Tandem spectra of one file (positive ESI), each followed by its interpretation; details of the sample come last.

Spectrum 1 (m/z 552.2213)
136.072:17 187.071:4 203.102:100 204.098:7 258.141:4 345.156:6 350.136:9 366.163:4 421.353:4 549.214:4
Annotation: C24H34N5O10+; most likely C24H33N5O10 as [M+H]+. No structure assigned. Class: Polypeptides. A better scan would help confirm this. Observed at 2.0 min.
Possible structures for C24H33N5O10 [M+H]+ (probability): 49% CC(NC(=O)C(N)CC(=O)O)C(=O)NC(Cc1ccc(O)cc1)C(=O)N1CCCC1C(=O)NC(CO)C(=O)O; 51% none of these

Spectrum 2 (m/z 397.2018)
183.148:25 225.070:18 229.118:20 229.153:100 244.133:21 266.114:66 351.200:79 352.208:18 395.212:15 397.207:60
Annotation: Mass differences fit CH2O2 to 351.200. Ion formula probably C18H29N4O6+. A better scan would help confirm this. Observed at 2.6 min.
Possible structures for C18H28N4O6 [M+H]+ (probability): 13% CCC(C)C(NC(=O)C1CCCN1C(=O)CNC(=O)C1CCC(=O)N1)C(=O)O (in silico); 3% CC(C)CC(NC(=O)C1CCCN1C(=O)CNC(=O)C1CCC(=O)N1)C(=O)O (in silico); 84% none of these

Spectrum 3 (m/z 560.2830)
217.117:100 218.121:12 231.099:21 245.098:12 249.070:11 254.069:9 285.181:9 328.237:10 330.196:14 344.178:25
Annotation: C24H42N5O10+; most likely C24H41N5O10 as [M+H]+. No structure assigned. A better scan would help confirm this. Observed at 2.3 min.
Possible structures for C24H41N5O10 [M+H]+ (probability): 9% CCC(C)C(NC(=O)C(CCC(=O)O)NC(=O)C(N)C(C)O)C(=O)N1CCCC1C(=O)NC(C(=O)O)C(C)O (in silico); 5% CC(C)CC(NC(=O)C(CCC(=O)O)NC(=O)C(N)C(C)O)C(=O)N1CCCC1C(=O)NC(C(=O)O)C(C)O (in silico); 86% none of these

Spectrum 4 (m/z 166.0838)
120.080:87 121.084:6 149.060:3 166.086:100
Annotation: Mass differences fit CH2O2 to 120.080. Ion formula C9H12NO2+; adduct and structure open. Observed at 0.9 min.
Possible structures (probability): 30% Cinnamic acid, O=C(O)C=Cc1ccccc1 as [M+NH4]+; 8% Phenylalanine, NC(Cc1ccccc1)C(=O)O as [M+H]+; 62% none of these

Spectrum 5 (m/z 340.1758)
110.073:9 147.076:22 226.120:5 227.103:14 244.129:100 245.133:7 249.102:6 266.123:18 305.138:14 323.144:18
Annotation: Ion formula probably C18H22N5O2+. A better scan would help confirm this. Some main peaks are unassigned, so the spectrum may be mixed. Observed at 2.1 min.

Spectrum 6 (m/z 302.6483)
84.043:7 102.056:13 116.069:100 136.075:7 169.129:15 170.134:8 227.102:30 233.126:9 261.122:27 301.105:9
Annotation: Low-mass fragments fit 102.056 C4H8NO2+. Observed at 2.7 min.

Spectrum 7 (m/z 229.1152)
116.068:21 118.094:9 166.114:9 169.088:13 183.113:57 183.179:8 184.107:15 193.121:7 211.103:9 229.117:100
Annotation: Mass differences fit CH2O2 to 183.113. Ion formula C10H17N2O4+; adduct and structure open. A better scan would help confirm this. Observed at 1.8 min.

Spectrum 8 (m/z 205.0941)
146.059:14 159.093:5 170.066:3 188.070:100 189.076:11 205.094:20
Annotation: Mass differences fit NH3 to 188.070. [M+H]+ of C11H12N2O2; best candidate, uncertain: Tryptophan, NC(Cc1c[nH]c2ccccc12)C(=O)O. Class: Indoles and derivatives. Observed at 1.6 min.
Possible structures for C11H12N2O2 [M+H]+ (probability): 67% Tryptophan, NC(Cc1c[nH]c2ccccc12)C(=O)O; 33% none of these

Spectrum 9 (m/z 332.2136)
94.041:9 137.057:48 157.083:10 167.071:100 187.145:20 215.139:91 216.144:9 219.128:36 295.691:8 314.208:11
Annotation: Mass differences fit H2O to 314.208. Tentative formulas, best first: C15H30N3O5+ 0.25. Observed at 2.5 min.

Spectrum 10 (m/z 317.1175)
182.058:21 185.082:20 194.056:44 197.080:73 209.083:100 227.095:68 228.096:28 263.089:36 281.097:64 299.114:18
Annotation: Mass differences fit 3 H2O to 263.089. Ion formula probably C14H21O8+. Possibly formed in the source. Observed at 2.5 min.

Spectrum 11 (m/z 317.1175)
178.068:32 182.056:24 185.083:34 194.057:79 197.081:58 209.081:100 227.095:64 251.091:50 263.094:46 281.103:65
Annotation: Ion formula probably C14H21O8+. Possibly formed in the source. Observed at 2.5 min.

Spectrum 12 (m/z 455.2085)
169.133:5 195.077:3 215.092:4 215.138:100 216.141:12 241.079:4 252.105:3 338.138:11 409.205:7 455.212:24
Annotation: C20H31N4O8+; most likely C20H30N4O8 as [M+H]+. No structure assigned. Class: Polypeptides. A better scan would help confirm this. Observed at 2.4 min.
Possible structures for C20H30N4O8 [M+H]+ (probability): 18% CC(C)C(NC(=O)C1CCCN1C(=O)C(CCC(=O)O)NC(=O)C1CCC(=O)N1)C(=O)O (in silico); 82% none of these

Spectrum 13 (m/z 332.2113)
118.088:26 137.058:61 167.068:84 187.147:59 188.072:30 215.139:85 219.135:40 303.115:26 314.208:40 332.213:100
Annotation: Low-mass fragments fit 118.088 C5H12NO2+. Observed at 2.5 min.

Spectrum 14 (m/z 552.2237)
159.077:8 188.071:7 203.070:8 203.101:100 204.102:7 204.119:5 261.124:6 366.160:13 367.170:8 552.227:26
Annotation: C24H34N5O10+; most likely C24H33N5O10 as [M+H]+. No structure assigned. Class: Polypeptides. A better scan would help confirm this. Observed at 2.0 min.
Possible structures for C24H33N5O10 [M+H]+ (probability): 49% CC(NC(=O)C(N)CC(=O)O)C(=O)NC(Cc1ccc(O)cc1)C(=O)N1CCCC1C(=O)NC(CO)C(=O)O; 51% none of these

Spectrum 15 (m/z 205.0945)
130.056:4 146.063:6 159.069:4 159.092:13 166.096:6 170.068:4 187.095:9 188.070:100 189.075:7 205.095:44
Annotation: Mass differences fit NH3 to 188.070. [M+H]+ of C11H12N2O2, probably Tryptophan, NC(Cc1c[nH]c2ccccc12)C(=O)O. Class: Indoles and derivatives. A better scan would help confirm this. Observed at 0.9 min.
Possible structures for C11H12N2O2 [M+H]+ (probability): 90% Tryptophan, NC(Cc1c[nH]c2ccccc12)C(=O)O; 10% none of these

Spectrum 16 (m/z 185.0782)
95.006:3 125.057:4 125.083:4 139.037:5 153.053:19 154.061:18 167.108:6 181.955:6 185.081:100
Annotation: Mass differences fit CH4O to 153.053, C2H6O to 139.037. Ion formula C9H13O4+; adduct and structure open. Observed at 2.4 min.

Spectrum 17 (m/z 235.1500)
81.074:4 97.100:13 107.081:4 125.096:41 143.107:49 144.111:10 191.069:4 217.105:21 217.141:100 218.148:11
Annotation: Mass differences fit H2O to 217.141. Ion formula probably C11H23O5+. A better scan would help confirm this. Observed at 2.9 min.

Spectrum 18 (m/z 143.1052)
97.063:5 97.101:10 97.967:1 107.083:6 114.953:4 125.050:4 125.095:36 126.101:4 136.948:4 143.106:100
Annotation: Mass differences fit CH2O2 to 97.101. Ion formula C8H15O2+; adduct and structure open. A better scan would help confirm this. Observed at 1.8 min.

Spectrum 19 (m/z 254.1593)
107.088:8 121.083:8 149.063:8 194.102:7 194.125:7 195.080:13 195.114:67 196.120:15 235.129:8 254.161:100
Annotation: Tentatively Verpacamide A, NC(N)=NCCCC1NC(=O)C2CCCN2C1=O or a related isomer (C11H19N5O2, [M+H]+). Class: Carboxylic acids and derivatives. A better scan would help confirm this. Observed at 0.8 min.
Possible structures for C11H19N5O2 [M+H]+ (probability): 55% Verpacamide A, NC(N)=NCCCC1NC(=O)C2CCCN2C1=O; 45% none of these

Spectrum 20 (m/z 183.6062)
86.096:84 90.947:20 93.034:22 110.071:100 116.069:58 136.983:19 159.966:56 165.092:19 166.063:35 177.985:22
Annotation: No annotation. Observed at 1.2 min.

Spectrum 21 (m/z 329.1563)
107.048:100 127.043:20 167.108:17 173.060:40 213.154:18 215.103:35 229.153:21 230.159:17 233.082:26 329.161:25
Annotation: Mass differences fit C6H10O5 to 167.108. Observed at 2.7 min.

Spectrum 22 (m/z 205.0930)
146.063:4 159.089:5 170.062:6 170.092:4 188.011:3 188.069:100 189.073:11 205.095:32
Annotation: Mass differences fit NH3 to 188.069. Tentative formulas, best first: C9H12F3N2+ 0.33. Observed at 1.5 min.

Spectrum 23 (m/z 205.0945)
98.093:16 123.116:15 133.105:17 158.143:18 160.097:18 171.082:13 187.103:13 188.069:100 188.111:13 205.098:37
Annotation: Mass differences fit NH3 to 188.069. Ion formula C11H13N2O2+; adduct and structure open. A better scan would help confirm this. Observed at 0.8 min.

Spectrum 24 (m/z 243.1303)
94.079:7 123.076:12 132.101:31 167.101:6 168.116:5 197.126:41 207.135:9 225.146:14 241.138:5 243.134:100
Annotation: Mass differences fit CH2O2 to 197.126. Observed at 2.5 min.

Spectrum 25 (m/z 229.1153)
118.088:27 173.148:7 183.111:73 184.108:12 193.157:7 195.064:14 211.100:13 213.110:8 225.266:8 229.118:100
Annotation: Mass differences fit CH2O2 to 183.111. C10H17N2O4+; most likely C10H16N2O4 as [M+H]+. No structure assigned. Class: Carboxylic acids and derivatives. A better scan would help confirm this. Observed at 1.8 min.
Possible structures for C10H16N2O4 [M+H]+ (probability): 24% Pyroglutamylvaline, CC(C)C(NC(=O)C1CCC(=O)N1)C(=O)O; 76% none of these

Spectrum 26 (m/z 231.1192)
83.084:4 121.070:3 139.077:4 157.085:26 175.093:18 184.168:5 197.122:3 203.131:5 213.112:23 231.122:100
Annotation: Mass differences fit H2O to 213.112. Ion formula probably C11H19O5+. The call may need more than this one scan. Observed at 2.8 min.

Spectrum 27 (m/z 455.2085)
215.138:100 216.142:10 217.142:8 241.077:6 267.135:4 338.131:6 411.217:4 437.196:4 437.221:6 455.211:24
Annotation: C20H31N4O8+; most likely C20H30N4O8 as [M+H]+. No structure assigned. A better scan would help confirm this. Observed at 2.4 min.
Possible structures for C20H30N4O8 [M+H]+ (probability): 18% CC(C)C(NC(=O)C1CCCN1C(=O)C(CCC(=O)O)NC(=O)C1CCC(=O)N1)C(=O)O (in silico); 82% none of these

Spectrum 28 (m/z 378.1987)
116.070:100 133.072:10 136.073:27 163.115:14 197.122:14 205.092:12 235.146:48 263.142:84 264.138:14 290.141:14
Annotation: Low-mass fragments fit 116.070 C5H10NO2+. Observed at 2.3 min.

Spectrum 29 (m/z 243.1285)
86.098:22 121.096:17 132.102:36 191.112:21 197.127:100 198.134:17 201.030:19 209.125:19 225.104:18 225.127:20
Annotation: Mass differences fit CH2O2 to 197.127. Low-mass fragments fit 86.098 C5H12N+. Observed at 2.5 min.

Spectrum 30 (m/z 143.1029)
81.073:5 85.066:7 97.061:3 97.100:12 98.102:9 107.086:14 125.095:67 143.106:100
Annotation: No confident match or formula. Observed at 1.8 min.

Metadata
Species: Mus musculus
MS platform: maXis
Preparation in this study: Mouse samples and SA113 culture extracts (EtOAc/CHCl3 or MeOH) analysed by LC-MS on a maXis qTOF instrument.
Group: G1
Project: Staphylococcus aureus SA113 - Mice atopic dermatitis experiments
Repository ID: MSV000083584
